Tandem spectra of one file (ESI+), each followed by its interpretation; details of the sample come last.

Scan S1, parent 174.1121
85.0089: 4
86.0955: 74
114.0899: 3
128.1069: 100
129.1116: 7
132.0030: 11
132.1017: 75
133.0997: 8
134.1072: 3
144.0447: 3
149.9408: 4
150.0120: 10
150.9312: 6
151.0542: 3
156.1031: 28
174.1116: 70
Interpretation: Likely formula C8H15NO3 ([M+H]+, ion C8H16NO3+). Class: Carboxylic acids and derivatives. This scan alone may not settle the call. Observed at 1.9 min.
Candidates for C8H15NO3 [M+H]+, with the chance of each: N-acetyl-l-leucine, CC(=O)NC(CC(C)C)C(=O)O, p=42% | N-Acetyl-allo-isoleucine, CCC(C)C(NC(C)=O)C(=O)O, p=8% | N-acetyl-d-norleucine, CCCCC(NC(C)=O)C(=O)O, p=3% | other, p=47%
Assigned peaks: 174.1116 precursor | 156.1031 C8H14NO2+ (loss of H2O) | 132.1017 C6H14NO2+ (loss of C2H2O) | 128.1069 C7H14NO+ (loss of CH2O2) | 86.0955 C5H12N+ (loss of C3H4O3)

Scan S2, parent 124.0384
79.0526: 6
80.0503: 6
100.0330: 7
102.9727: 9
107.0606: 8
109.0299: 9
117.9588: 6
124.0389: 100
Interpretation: Ion formula C6H6NO2+; adduct and structure open. This scan alone may not settle the call. Observed at 2.0 min.

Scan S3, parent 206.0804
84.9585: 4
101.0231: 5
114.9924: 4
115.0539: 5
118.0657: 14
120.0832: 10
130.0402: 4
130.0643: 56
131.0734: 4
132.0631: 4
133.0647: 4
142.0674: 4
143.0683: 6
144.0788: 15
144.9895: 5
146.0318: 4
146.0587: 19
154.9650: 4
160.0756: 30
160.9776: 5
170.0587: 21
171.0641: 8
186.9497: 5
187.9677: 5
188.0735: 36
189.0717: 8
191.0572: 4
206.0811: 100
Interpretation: [M+H]+ of C11H11NO3, probably Indolelactic acid, O=C(O)C(O)Cc1c[nH]c2ccccc12. Class: Indoles and derivatives. Observed at 2.1 min.
Candidates for C11H11NO3 [M+H]+, with the chance of each: Indolelactic acid, O=C(O)C(O)Cc1c[nH]c2ccccc12, p=84% | other, p=16%
Assigned peaks: 206.0811 precursor | 170.0587 C11H8NO+ (loss of 2 H2O) | 160.0756 C10H10NO+ (loss of CH2O2) | 146.0587 C9H8NO+ (loss of C2H4O2) | 133.0647 C9H9O+ (loss of C2H3NO2) | 130.0643 C9H8N+ indolylmethyl (quinolinium) | 118.0657 C8H8N+ (*c1c[nH]c2ccccc12) | 115.0539 C9H7+ (loss of C2H5NO3) | 101.0231 C4H5O3+

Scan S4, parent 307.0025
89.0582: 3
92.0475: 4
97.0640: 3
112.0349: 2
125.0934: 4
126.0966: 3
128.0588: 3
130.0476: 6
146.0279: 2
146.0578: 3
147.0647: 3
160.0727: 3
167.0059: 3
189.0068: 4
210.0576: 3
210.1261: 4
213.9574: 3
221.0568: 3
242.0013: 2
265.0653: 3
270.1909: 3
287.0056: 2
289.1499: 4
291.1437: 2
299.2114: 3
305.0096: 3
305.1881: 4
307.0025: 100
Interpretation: Ion formula C10H9ClN4NaO2S+; adduct and structure open. Another ion of the same compound would help confirm this. Observed at 2.1 min.

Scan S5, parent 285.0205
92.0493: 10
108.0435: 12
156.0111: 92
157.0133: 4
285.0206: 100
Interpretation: Tentatively Sulfachloropyridazine, Nc1ccc(S(=O)(=O)Nc2ccc(Cl)nn2)cc1 (C10H9ClN4O2S, [M+H]+). Class: Benzene and substituted derivatives. Observed at 2.1 min.
Candidates for C10H9ClN4O2S [M+H]+, with the chance of each: Sulfachloropyridazine, Nc1ccc(S(=O)(=O)Nc2ccc(Cl)nn2)cc1, p=59% | Sulfaclozine, Nc1ccc(S(=O)(=O)Nc2cncc(Cl)n2)cc1, p=4% | other, p=37%
Assigned peaks: 285.0206 precursor | 156.0111 C6H6NO2S+ | 108.0435 C6H6NO+ | 92.0493 C6H6N+

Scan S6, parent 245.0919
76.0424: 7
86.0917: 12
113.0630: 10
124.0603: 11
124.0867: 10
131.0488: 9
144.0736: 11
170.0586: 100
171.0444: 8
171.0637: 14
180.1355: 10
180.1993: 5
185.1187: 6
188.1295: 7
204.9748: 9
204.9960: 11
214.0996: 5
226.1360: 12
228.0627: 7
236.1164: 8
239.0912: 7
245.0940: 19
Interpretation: Best ion formula, uncertain: C13H13N2O3+. Observed at 2.2 min.

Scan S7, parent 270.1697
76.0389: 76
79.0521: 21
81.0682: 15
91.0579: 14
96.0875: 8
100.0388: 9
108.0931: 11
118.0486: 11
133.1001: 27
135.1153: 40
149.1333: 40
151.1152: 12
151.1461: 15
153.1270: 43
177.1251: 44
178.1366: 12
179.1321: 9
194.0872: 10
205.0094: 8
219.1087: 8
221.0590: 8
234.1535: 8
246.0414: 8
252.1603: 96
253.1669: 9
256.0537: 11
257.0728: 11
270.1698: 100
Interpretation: Likely formula C14H23NO4 ([M+H]+, ion C14H24NO4+). Class: Carboxylic acids and derivatives. Observed at 2.2 min.
Assigned peaks: 270.1698 precursor | 252.1603 C14H22NO3+ (loss of H2O) | 153.1270 C10H17O+ | 149.1333 C11H17+ | 133.1001 C10H13+ | 118.0486 C4H8NO3+ | 100.0388 C4H6NO2+ | 76.0389 C2H6NO2+

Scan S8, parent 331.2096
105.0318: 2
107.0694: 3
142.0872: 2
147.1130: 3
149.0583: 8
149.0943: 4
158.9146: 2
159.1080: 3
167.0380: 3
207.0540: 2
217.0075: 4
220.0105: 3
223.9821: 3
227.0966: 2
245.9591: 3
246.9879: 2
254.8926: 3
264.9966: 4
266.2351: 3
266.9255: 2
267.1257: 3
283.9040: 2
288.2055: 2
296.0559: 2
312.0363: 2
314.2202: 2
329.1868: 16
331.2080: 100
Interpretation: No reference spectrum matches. No formula scored well. Mass differences fit HNCO to 288.2055. Small ions: 142.0872 C7H12NO2+, 107.0694 C4H11O3+. Observed at 2.3 min.

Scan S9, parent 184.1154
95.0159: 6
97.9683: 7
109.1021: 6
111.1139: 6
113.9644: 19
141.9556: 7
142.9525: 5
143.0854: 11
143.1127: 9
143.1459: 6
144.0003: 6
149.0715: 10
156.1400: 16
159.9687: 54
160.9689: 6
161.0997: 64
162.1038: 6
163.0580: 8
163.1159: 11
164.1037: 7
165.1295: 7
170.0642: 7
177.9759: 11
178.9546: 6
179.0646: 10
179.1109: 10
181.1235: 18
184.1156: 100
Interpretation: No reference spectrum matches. No formula scored well. Small ions: 109.1021 C8H13+. Observed at 2.3 min.

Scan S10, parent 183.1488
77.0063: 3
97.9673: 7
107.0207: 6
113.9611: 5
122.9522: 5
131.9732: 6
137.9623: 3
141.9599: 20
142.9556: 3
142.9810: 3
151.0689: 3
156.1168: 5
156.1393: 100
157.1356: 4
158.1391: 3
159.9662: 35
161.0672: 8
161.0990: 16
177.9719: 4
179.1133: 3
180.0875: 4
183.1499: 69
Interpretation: Likely formula C10H18N2O ([M+H]+, ion C10H19N2O+). This scan alone may not settle the call. Observed at 2.3 min.
Assigned peaks: 183.1499 precursor | 156.1393 C9H18NO+ (loss of HCN)

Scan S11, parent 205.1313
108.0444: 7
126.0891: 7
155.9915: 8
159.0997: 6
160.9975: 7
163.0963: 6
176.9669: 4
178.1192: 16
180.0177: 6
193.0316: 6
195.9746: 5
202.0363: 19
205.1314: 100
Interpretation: Best ion formula, uncertain: C10H18N2NaO+. This scan alone may not settle the call. Observed at 2.4 min.

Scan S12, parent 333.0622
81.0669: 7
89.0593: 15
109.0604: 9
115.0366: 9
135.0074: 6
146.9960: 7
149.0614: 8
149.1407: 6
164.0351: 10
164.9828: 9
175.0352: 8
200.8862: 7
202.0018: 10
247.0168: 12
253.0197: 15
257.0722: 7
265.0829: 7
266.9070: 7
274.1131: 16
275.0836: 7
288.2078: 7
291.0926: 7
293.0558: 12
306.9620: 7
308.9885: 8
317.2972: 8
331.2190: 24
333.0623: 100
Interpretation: Ion formula C12H14N4NaO4S+; adduct and structure open. Another ion of the same compound would help confirm this. Observed at 2.4 min.

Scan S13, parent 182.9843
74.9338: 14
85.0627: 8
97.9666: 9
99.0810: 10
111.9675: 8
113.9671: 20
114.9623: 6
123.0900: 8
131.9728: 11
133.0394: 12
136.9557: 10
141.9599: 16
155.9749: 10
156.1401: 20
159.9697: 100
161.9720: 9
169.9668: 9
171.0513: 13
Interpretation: Likely inorganic or metal-containing ion. Observed at 2.4 min.

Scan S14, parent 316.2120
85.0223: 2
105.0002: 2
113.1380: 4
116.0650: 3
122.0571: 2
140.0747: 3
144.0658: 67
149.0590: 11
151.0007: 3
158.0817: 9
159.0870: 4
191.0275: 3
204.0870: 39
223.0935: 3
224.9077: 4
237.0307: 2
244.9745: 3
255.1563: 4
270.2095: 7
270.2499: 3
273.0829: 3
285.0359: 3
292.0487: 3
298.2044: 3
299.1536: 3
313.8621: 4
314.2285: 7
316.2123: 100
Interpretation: Likely formula C16H29NO5 ([M+H]+, ion C16H30NO5+). Observed at 2.5 min.
Assigned peaks: 316.2123 precursor | 204.0870 C8H14NO5+ | 158.0817 C7H12NO3+ | 149.0590 C9H9O2+ | 144.0658 C6H10NO3+

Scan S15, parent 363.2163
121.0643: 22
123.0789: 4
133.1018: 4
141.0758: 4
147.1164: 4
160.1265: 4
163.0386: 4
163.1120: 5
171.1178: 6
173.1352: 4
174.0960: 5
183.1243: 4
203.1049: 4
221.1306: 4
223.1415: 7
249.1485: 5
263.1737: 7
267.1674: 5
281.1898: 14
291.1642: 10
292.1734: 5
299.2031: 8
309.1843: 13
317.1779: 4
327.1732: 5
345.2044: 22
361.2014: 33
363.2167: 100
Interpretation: Likely formula C21H30O5 ([M+H]+, ion C21H31O5+). Observed at 2.5 min.

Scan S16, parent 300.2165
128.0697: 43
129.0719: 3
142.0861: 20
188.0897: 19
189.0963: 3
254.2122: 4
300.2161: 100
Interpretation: Best ion formula, uncertain: C16H30NO4+. This scan alone may not settle the call. Observed at 2.6 min.
Assigned peaks: 300.2161 precursor | 254.2122 C15H28NO2+ (loss of CH2O2) | 142.0861 C7H12NO2+ | 128.0697 C6H10NO2+

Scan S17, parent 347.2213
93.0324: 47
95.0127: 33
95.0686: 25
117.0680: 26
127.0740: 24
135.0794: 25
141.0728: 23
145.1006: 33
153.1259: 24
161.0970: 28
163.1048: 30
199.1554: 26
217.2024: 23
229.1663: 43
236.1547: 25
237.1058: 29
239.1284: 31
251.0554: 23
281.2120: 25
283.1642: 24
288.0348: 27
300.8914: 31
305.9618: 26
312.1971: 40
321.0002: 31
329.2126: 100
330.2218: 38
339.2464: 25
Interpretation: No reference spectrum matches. No formula scored well. Small ions: 95.0127 C5H3O2+. Observed at 2.6 min.

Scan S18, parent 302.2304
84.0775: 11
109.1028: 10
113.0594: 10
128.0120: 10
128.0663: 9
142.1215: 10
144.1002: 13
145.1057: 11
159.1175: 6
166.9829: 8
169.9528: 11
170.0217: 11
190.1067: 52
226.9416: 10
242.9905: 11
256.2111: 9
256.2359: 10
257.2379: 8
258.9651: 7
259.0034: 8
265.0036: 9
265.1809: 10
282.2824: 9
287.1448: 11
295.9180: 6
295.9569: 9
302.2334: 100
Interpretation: Best ion formula, uncertain: C16H32NO4+. This scan alone may not settle the call. Observed at 2.7 min.

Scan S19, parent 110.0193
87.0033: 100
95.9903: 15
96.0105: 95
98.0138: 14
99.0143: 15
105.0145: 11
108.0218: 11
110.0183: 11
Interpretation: Likely magnesium adduct ion: MgC2H7O2Na+. This scan alone may not settle the call. Observed at 2.7 min.

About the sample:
Organism or sample type: Mus musculus
Instrument: Bruker impact HD (Q-TOF)
Preparation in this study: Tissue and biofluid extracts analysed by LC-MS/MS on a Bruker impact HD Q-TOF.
This injection: treatment: poly(I:C) (maternal immune stimulation); time: embryonic day 17.5
Data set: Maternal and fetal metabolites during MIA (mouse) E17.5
